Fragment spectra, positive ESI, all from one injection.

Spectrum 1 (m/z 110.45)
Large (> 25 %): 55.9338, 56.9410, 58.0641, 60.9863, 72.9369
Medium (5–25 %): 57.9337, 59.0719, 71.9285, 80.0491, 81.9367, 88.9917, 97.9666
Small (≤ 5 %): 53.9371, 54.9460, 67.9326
Likely inorganic or metal-containing ion. This scan alone may not settle the call. Confidence 0.78. Elutes at 74 s.

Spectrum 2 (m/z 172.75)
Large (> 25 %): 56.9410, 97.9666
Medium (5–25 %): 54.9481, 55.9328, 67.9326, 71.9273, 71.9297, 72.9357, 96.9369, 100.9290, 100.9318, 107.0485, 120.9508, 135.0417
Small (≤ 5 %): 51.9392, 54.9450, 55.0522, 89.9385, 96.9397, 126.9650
Likely inorganic or metal-containing ion. Confidence 0.80. Elutes at 74 s.

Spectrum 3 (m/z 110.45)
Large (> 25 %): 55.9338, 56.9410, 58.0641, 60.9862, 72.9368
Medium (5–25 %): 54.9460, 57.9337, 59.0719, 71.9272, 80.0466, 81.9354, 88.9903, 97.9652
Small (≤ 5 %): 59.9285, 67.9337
Likely inorganic or metal-containing ion. This scan alone may not settle the call. Confidence 0.78. Elutes at 74 s.

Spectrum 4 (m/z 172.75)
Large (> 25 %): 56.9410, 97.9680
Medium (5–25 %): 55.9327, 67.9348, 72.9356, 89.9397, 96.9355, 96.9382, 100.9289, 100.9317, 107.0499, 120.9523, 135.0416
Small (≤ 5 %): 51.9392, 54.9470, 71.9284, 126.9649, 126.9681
Likely inorganic or metal-containing ion. Confidence 0.80. Elutes at 74 s.

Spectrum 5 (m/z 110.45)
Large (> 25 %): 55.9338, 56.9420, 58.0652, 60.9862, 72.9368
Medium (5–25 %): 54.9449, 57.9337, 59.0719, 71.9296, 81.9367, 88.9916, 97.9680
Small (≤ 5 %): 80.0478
Likely inorganic or metal-containing ion. This scan alone may not settle the call. Confidence 0.78. Elutes at 75 s.

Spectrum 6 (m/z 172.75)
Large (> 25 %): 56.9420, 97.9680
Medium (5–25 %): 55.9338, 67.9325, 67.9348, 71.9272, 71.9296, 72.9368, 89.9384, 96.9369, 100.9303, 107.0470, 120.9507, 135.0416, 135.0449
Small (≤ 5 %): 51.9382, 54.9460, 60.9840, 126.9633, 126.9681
Likely inorganic or metal-containing ion. Confidence 0.80. Elutes at 75 s.

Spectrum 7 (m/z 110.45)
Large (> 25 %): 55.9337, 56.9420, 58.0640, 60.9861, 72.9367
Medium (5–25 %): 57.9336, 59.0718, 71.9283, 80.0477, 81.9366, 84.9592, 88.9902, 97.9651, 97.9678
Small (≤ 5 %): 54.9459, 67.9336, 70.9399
Likely inorganic or metal-containing ion. This scan alone may not settle the call. Confidence 0.78. Elutes at 76 s.

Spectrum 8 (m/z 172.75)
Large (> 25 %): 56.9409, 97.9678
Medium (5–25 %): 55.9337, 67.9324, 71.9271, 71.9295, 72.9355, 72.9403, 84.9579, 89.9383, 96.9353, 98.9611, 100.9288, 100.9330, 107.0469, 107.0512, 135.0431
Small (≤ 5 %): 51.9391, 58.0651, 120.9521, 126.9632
Likely inorganic or metal-containing ion. Confidence 0.80. Elutes at 76 s.

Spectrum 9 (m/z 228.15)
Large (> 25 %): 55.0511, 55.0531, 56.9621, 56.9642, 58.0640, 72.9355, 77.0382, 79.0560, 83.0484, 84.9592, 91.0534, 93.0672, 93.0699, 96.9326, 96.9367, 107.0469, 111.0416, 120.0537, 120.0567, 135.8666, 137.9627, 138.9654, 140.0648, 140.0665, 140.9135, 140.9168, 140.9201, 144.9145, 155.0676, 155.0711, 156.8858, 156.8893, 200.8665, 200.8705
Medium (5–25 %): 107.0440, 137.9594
Likely inorganic or metal-containing ion. This scan alone may not settle the call. Confidence 0.78. Elutes at 76 s.

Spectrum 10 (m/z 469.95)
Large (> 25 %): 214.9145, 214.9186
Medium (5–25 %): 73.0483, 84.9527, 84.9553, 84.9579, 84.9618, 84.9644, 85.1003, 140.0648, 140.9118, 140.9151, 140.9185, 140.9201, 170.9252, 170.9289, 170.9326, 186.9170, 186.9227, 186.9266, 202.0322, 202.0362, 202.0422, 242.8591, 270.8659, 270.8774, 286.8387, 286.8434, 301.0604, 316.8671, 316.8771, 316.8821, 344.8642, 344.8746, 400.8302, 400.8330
Likely inorganic or metal-containing ion. Confidence 0.65. Elutes at 76 s.

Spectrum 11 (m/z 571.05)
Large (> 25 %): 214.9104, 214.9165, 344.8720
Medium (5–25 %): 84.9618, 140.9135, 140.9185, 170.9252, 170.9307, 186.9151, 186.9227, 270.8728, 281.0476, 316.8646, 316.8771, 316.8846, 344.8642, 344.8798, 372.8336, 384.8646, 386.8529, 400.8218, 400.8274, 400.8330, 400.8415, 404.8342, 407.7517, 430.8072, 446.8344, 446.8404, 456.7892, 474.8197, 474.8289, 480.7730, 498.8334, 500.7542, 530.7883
Likely inorganic or metal-containing ion. Confidence 0.65. Elutes at 76 s.

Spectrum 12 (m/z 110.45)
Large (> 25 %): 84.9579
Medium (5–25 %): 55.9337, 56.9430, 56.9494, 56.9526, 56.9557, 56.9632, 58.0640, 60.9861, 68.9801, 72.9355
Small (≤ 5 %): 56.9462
Likely inorganic or metal-containing ion. This scan alone may not settle the call. Confidence 0.78. Elutes at 76 s.

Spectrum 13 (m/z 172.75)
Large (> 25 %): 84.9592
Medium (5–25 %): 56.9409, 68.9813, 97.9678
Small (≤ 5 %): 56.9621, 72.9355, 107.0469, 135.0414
Likely inorganic or metal-containing ion. Confidence 0.65. Elutes at 77 s.

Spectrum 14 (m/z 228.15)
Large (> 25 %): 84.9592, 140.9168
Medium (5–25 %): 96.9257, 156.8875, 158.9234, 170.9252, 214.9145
Likely inorganic or metal-containing ion. Confidence 0.80. Elutes at 77 s.

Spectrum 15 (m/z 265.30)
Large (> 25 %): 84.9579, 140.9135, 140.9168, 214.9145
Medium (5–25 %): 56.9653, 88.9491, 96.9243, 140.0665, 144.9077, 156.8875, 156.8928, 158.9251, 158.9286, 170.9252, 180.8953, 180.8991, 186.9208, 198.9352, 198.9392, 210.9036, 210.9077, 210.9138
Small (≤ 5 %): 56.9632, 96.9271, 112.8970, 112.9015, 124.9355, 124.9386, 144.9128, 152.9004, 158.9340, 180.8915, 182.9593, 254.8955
Likely inorganic or metal-containing ion. This scan alone may not settle the call. Confidence 0.78. Elutes at 77 s.

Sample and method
Study organism: Water
Study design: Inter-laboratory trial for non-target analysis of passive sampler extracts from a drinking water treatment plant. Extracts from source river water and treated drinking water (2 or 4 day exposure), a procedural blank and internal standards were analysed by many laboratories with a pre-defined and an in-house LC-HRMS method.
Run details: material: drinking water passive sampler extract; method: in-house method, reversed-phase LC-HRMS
